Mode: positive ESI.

{"spectrum_id": "F1", "precursor": 517.2000, "charge_state": "1+", "mz_array": [517.2021,500.1928,499.1906,455.1677,451.1214,439.2413,438.2384,437.2354,420.2267,419.2254,411.1378,393.2100,375.1981,367.1138,357.1876,349.1825,331.1715,287.1450,144.0800,86.0962], "intensity_array": [999,59,271,26,51,27,238,1000,40,118,38,21,45,30,22,19,34,21,11,22], "ion": ["C18H39NaO13P+ precursor","","C18H37NaO12P+ (loss of H2O)","","","","","C18H38NaO10+ (loss of HPO3)","","C18H36NaO9+ (loss of H3PO4)","","","C16H32NaO8+","","","","","","",""]}
ID: C18H39NaO13P+; most likely C18H39O13P as [M+Na]+. No structure assigned. Likely class: Organic phosphoric acids and derivatives. RT = 1.6 min.
Candidates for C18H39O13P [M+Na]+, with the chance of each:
O=P(O)(O)OCCOCCOCCOCCOCCOCCOCCOCCOCCO (in silico): 0.16
not listed: 0.84

{"spectrum_id": "F2", "precursor": 239.1490, "charge_state": "1+", "mz_array": [239.1480,235.0485,223.1440,217.9593,217.0381,216.0538,199.0277,195.1228,194.9436,192.0324,177.1389,177.1123,151.0965,134.0891,133.0859,121.0649,107.0706,95.0859,95.0610,90.0635,89.0602,81.0704], "intensity_array": [87,66,35,33,173,17,53,29,39,22,19,39,44,36,440,69,32,19,22,48,1000,119], "ion": ["C10H23O6+ precursor","","","","","","","","","","","","C6H15O4+ (loss of C4H8O2)","","","C8H9O+","","","","","C4H9O2+","C6H9+"]}
ID: [M+H]+ of C10H22O6; a weak lead is pentaethylene glycol, OCCOCCOCCOCCOCCO or something close to it. RT = 1.7 min.
Candidates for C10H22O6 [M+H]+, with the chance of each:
pentaethylene glycol, OCCOCCOCCOCCOCCO: 0.45
2-[2-[1-[2-(2-hydroxyethoxy)ethoxy]ethoxy]ethoxy]ethanol, CC(OCCOCCO)OCCOCCO: 0.03
not listed: 0.52

{"spectrum_id": "F3", "precursor": 517.2021, "charge_state": "1+", "mz_array": [517.2033,500.1958,499.1909,453.2393,439.2386,438.2384,437.2356,437.1779,437.1532,420.2375,419.2249,411.1382,393.2093,391.1931,375.1990,357.1948,347.1737,331.1782,303.1459,261.1346,190.1436,86.0978], "intensity_array": [1000,53,259,23,27,225,886,36,26,30,130,29,54,39,31,17,17,26,23,18,41,17], "ion": ["C18H39NaO13P+ precursor","","C18H37NaO12P+ (loss of H2O)","","","","C18H38NaO10+ (loss of HPO3)","C15H34O12P+ (loss of C3H5NaO)","","","C18H36NaO9+ (loss of H3PO4)","","C16H34NaO9+","C16H32NaO9+","","","","","","","",""]}
ID: C18H39NaO13P+; most likely C18H39O13P as [M+Na]+. No structure assigned. RT = 1.7 min.
Candidates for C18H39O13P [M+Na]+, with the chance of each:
O=P(O)(O)OCCOCCOCCOCCOCCOCCOCCOCCOCCO (in silico): 0.16
not listed: 0.84

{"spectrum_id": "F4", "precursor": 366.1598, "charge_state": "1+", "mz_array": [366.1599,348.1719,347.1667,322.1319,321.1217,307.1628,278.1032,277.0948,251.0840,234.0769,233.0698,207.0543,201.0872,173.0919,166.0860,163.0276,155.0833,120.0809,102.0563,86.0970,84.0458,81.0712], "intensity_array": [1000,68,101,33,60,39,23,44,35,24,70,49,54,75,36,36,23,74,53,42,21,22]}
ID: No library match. Formula: undetermined. By mass alone: 173.0919 C7H13N2O3+, 120.0809 C8H10N+, 86.0970 C5H12N+. RT = 1.7 min

{"spectrum_id": "F5", "precursor": 327.2010, "charge_state": "1+", "mz_array": [327.2009,283.1751,239.1490,221.1384,178.1153,177.1120,134.0893,133.0860,107.0705,90.0635,89.0602,87.0445], "intensity_array": [79,17,18,11,13,116,48,548,11,49,1000,26], "ion": ["C14H31O8+ precursor","","","","","C8H17O4+","","","","","C4H9O2+",""]}
ID: [M+H]+ of C14H30O8, probably heptaethylene glycol, OCCOCCOCCOCCOCCOCCOCCO. Likely class: Organooxygen compounds. RT = 1.8 min.
Candidates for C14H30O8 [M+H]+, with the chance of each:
heptaethylene glycol, OCCOCCOCCOCCOCCOCCOCCO: 0.85
not listed: 0.15

{"spectrum_id": "F6", "precursor": 344.2278, "charge_state": "1+", "mz_array": [328.2042,327.2009,283.1749,239.1485,221.1381,195.1231,178.1155,177.1120,134.0892,133.0859,131.0703,107.0706,90.0634,89.0602,87.0445], "intensity_array": [79,369,30,33,32,12,20,184,58,706,10,10,54,1000,28], "ion": ["","C14H31O8+ (loss of NH3)","","","","","","C8H17O4+","","","","","","C4H9O2+",""]}
ID: [M+NH4]+ of C14H30O8, probably heptaethylene glycol, OCCOCCOCCOCCOCCOCCOCCO. Likely class: Organooxygen compounds. RT = 1.8 min.
Candidates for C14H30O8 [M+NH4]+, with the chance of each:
heptaethylene glycol, OCCOCCOCCOCCOCCOCCOCCO: 0.82
not listed: 0.18

{"spectrum_id": "F7", "precursor": 418.2667, "charge_state": "1+", "mz_array": [402.2423,401.2368,327.2073,239.0625,221.1411,177.1120,163.0986,149.0255,136.0886,134.0894,133.0860,131.0721,119.0719,107.0717,107.0608,101.0601,90.0646,89.0602,87.0445,86.0971,81.0713,79.0556], "intensity_array": [83,323,55,50,41,231,40,61,189,64,759,44,86,47,64,150,49,1000,169,63,92,47], "ion": ["","C17H37O10+ (loss of NH3)","","","","C8H17O4+","","","C9H12O+•","","","","","","","C5H9O2+","","C4H9O2+","C4H7O2+","","",""]}
ID: Ion formula probably C17H40NO10+. A better scan would help confirm this. RT = 1.8 min

{"spectrum_id": "F8", "precursor": 344.2276, "charge_state": "1+", "mz_array": [328.2044,327.2007,283.1747,239.1485,239.0254,224.0663,221.1381,213.0980,195.1223,178.1151,177.1119,156.0766,134.0892,133.0859,131.0705,110.0715,107.0706,90.0634,89.0602,87.0445,86.0969], "intensity_array": [75,400,34,41,14,14,32,11,12,18,185,177,54,698,12,168,10,48,1000,32,14], "ion": ["","C14H31O8+ (loss of NH3)","","C10H23O6+","","","","","","","C8H17O4+","","","","","","","","C4H9O2+","",""]}
ID: [M+NH4]+ of C14H30O8, probably heptaethylene glycol, OCCOCCOCCOCCOCCOCCOCCO. Likely class: Organooxygen compounds. RT = 1.9 min.
Candidates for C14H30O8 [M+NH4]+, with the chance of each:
heptaethylene glycol, OCCOCCOCCOCCOCCOCCOCCO: 0.81
not listed: 0.19

{"spectrum_id": "F9", "precursor": 374.2383, "charge_state": "1+", "mz_array": [327.2010,307.1749,219.1226,207.1257,201.1149,177.1146,175.0963,135.0922,134.0892,133.0859,131.0703,117.0913,113.0599,104.0428,103.0770,103.0393,95.0495,90.0635,89.0602,88.0487,87.0445,86.0969], "intensity_array": [25,70,140,23,20,48,74,20,31,169,304,23,77,20,25,60,31,38,302,50,1000,28], "ion": ["","C14H27O7+ (loss of CH9NO2)","","","","","C8H15O4+","","","","C6H11O3+","","C6H9O2+","","","C4H7O3+","","","C4H9O2+","","C4H7O2+",""]}
ID: Ion formula probably C15H36NO9+. RT = 1.9 min.
Candidates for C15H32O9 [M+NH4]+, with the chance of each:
COC(O)COCCOCCOCCOCCOCCOCCO: 0.41
not listed: 0.59

{"spectrum_id": "F10", "precursor": 208.1334, "charge_state": "1+", "mz_array": [208.1329,203.9385,191.1261,190.1225,187.0757,186.9681,185.0767,184.9692,175.1215,174.9852,162.1298,149.0625,121.0650,109.1027,93.0714,92.0509,89.0602,87.0446,86.0978,84.9603,84.0449,81.0711], "intensity_array": [1000,69,123,765,34,60,34,184,36,49,36,74,185,32,32,50,89,89,71,54,44,37], "ion": ["C12H18NO2+ precursor","","","C12H16NO+ (loss of H2O)","","","","","","","","","C8H9O+ (loss of C4H9NO)","","","","","C4H7O2+","","","C4H6NO+",""]}
ID: Ion formula probably C12H18NO2+. A better scan would help confirm this. RT = 1.9 min.
Candidates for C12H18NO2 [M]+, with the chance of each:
Benzoylcholine, C[N+](C)(C)CCOC(=O)c1ccccc1: 0.18
not listed: 0.82

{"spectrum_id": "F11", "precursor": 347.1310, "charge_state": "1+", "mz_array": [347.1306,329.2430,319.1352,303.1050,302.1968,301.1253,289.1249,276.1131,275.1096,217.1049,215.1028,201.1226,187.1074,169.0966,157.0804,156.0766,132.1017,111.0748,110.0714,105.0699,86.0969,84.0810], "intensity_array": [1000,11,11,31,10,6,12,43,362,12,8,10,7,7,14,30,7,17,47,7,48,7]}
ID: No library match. Formula: undetermined. By mass alone: 156.0766 C6H10N3O2+, 86.0969 C5H12N+. RT = 1.9 min

{"spectrum_id": "F12", "precursor": 418.2650, "charge_state": "1+", "mz_array": [371.2260,351.2010,327.2006,283.1746,219.1236,177.1120,175.0963,157.0858,134.0893,133.0858,131.0703,117.0913,113.0598,103.0758,103.0393,95.0494,90.0635,89.0602,88.0478,87.0445,86.0969,81.0704], "intensity_array": [30,58,28,28,27,81,142,35,40,306,193,25,88,25,66,25,44,482,60,1000,43,28], "ion": ["","C16H31O8+ (loss of CH9NO2)","","","","C8H17O4+","C8H15O4+","","","","C6H11O3+","","C6H9O2+","","C4H7O3+","","","C4H9O2+","","C4H7O2+","",""]}
ID: [M+NH4]+ of C17H36O10; a weak lead is COC(O)COCCOCCOCCOCCOCCOCCOCCO or something close to it. RT = 2.0 min.
Candidates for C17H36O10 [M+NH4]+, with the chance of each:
COC(O)COCCOCCOCCOCCOCCOCCOCCO: 0.17
not listed: 0.83

{"spectrum_id": "F13", "precursor": 371.2300, "charge_state": "1+", "mz_array": [371.2269,355.2021,354.2018,327.1994,281.1682,280.1652,262.1547,235.0630,178.1149,177.1120,135.0806,134.0892,133.0859,131.0699,114.0664,107.0858,107.0706,103.0394,90.0635,89.0602,87.0446,86.0969], "intensity_array": [55,19,139,22,54,598,93,36,15,145,23,38,604,20,127,23,28,19,41,1000,54,33], "ion": ["C16H35O9+ precursor","","","","","","","","","C8H17O4+","","","","","","","","","","C4H9O2+","C4H7O2+",""]}
ID: [M+H]+ of C16H34O9, probably Octaethylene glycol, OCCOCCOCCOCCOCCOCCOCCOCCO. Likely class: Organooxygen compounds. RT = 2.1 min.
Candidates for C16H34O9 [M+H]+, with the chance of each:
Octaethylene glycol, OCCOCCOCCOCCOCCOCCOCCOCCO: 0.72
not listed: 0.28

{"spectrum_id": "F14", "precursor": 432.2801, "charge_state": "1+", "mz_array": [416.2565,415.2531,371.2274,327.2007,283.1744,239.1484,221.1379,178.1154,177.1119,175.0965,134.0891,133.0858,131.0703,107.0704,90.0633,89.0601,87.0445], "intensity_array": [59,206,22,22,18,12,39,26,225,13,55,734,21,10,48,1000,54], "ion": ["","C18H39O10+ (loss of NH3)","","","","","","","C8H17O4+","","","","","","","C4H9O2+","C4H7O2+"]}
ID: [M+NH4]+ of C18H38O10, probably Nonaethylene glycol, OCCOCCOCCOCCOCCOCCOCCOCCOCCO. Likely class: Organooxygen compounds. RT = 2.1 min.
Candidates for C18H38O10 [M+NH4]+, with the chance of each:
Nonaethylene glycol, OCCOCCOCCOCCOCCOCCOCCOCCOCCO: 0.88
not listed: 0.12

{"spectrum_id": "F15", "precursor": 327.2000, "charge_state": "1+", "mz_array": [327.1996,269.1591,251.1484,245.1200,177.1119,175.0963,165.1118,163.1479,136.0757,134.0891,133.0858,131.0702,114.0663,109.1014,107.0856,107.0705,103.0756,95.0858,90.0634,89.0601,87.0445,81.0704], "intensity_array": [43,139,91,57,205,214,49,30,237,39,492,345,52,32,30,32,96,52,49,1000,391,43], "ion": ["C14H31O8+ precursor","C11H25O7+ (loss of C3H6O)","C11H23O6+ (loss of C3H8O2)","","C8H17O4+","C8H15O4+","C7H17O4+","","","","","C6H11O3+","","","","","C5H11O2+","C7H11+","","C4H9O2+","C4H7O2+","C6H9+"]}
ID: Ion formula probably C14H31O8+. Likely class: Organooxygen compounds. RT = 2.1 min

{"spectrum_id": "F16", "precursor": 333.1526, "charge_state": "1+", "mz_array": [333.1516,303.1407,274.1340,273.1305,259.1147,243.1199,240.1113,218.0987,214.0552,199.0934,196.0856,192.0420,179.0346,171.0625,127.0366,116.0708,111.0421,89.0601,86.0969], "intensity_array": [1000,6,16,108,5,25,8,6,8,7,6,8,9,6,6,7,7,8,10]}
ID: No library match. Formula: undetermined. By mass alone: 116.0708 C5H10NO2+, 89.0601 C4H9O2+, 86.0969 C5H12N+. RT = 2.1 min

{"spectrum_id": "F17", "precursor": 432.2802, "charge_state": "1+", "mz_array": [416.2570,415.2533,371.2271,327.2001,283.1740,221.1380,178.1157,177.1120,175.0965,134.0893,133.0860,131.0702,90.0635,89.0602,87.0445], "intensity_array": [49,180,21,26,16,34,28,205,12,54,686,24,55,1000,55], "ion": ["","C18H39O10+ (loss of NH3)","","","","","","C8H17O4+","","","","","","C4H9O2+","C4H7O2+"]}
ID: [M+NH4]+ of C18H38O10, probably Nonaethylene glycol, OCCOCCOCCOCCOCCOCCOCCOCCOCCO. Likely class: Organooxygen compounds. RT = 2.2 min.
Candidates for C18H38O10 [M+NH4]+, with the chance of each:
Nonaethylene glycol, OCCOCCOCCOCCOCCOCCOCCOCCOCCO: 0.88
not listed: 0.12

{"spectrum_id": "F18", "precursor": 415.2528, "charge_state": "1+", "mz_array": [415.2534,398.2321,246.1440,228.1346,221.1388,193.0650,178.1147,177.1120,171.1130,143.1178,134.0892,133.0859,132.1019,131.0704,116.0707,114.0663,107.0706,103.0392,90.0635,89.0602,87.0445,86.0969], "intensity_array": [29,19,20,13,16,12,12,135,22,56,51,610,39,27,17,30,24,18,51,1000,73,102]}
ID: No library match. Formula: undetermined. By mass alone: 89.0602 C4H9O2+, 87.0445 C4H7O2+, 86.0969 C5H12N+. RT = 2.2 min

{"spectrum_id": "F19", "precursor": 386.2406, "charge_state": "1+", "mz_array": [369.2448,354.2018,352.2112,281.1592,249.0799,231.0514,189.0578,177.1120,134.0891,133.0859,131.0703,115.0756,114.0664,107.0858,103.0757,103.0393,90.0634,89.0602,88.0478,87.0446,86.0969,79.0548], "intensity_array": [89,68,80,38,102,34,50,60,27,361,49,34,29,183,59,50,27,415,54,1000,66,59], "ion": ["","","","","","","","C8H17O4+","","","C6H11O3+","","","C8H11+","C5H11O2+","C4H7O3+","","C4H9O2+","","C4H7O2+","","C6H7+"]}
ID: C16H36NO9+; most likely C16H32O9 as [M+NH4]+. No structure assigned. A better scan would help confirm this. RT = 2.3 min

{"spectrum_id": "F20", "precursor": 550.3400, "charge_state": "1+", "mz_array": [504.3086,503.3049,459.2795,447.3460,327.1994,283.1745,271.1372,221.1378,219.1234,178.1154,177.1119,175.0963,134.0892,133.0858,131.0702,113.0598,107.0706,103.0392,90.0634,89.0601,88.0479,87.0445], "intensity_array": [46,113,26,23,22,23,44,48,24,27,227,62,70,719,90,34,30,66,55,1000,21,355], "ion": ["","C22H47O12+ (loss of CH5NO)","","","","","","C10H21O5+","","","C8H17O4+","C8H15O4+","","","C6H11O3+","","","C4H7O3+","","C4H9O2+","","C4H7O2+"]}
ID: C23H52NO13+; most likely C23H48O13 as [M+NH4]+. No structure assigned. RT = 2.3 min

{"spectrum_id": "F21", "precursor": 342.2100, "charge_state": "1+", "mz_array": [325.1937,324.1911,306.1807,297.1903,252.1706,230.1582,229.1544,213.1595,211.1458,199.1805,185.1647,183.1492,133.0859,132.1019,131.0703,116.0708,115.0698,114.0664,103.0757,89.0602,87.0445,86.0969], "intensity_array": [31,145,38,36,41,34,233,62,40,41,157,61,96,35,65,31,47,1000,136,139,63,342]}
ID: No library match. Formula: undetermined. By mass alone: 103.0757 C5H11O2+, 89.0602 C4H9O2+, 87.0445 C4H7O2+, 86.0969 C5H12N+. RT = 2.3 min

{"spectrum_id": "F22", "precursor": 547.3300, "charge_state": "1+", "mz_array": [221.1384,178.1155,177.1120,175.0963,134.0893,133.0860,131.0704,117.0914,107.0707,90.0635,89.0602,87.0446], "intensity_array": [18,13,127,15,44,539,34,11,11,51,1000,108], "ion": ["","","C8H17O4+","","","","","","","","C4H9O2+","C4H7O2+"]}
ID: [M+H]+ of C24H50O13, probably dodecaethylene glycol, OCCOCCOCCOCCOCCOCCOCCOCCOCCOCCOCCOCCO. Likely class: Organooxygen compounds. RT = 2.4 min.
Candidates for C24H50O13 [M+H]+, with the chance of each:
dodecaethylene glycol, OCCOCCOCCOCCOCCOCCOCCOCCOCCOCCOCCOCCO: 0.84
not listed: 0.16

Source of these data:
Organism: Homo sapiens
MS platform: Q Exactive
Preparation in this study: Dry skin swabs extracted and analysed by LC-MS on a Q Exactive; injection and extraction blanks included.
Clinical group: post rupture
Material: skin swab, left hip (dry swab)
Time: 16 days since placement
Data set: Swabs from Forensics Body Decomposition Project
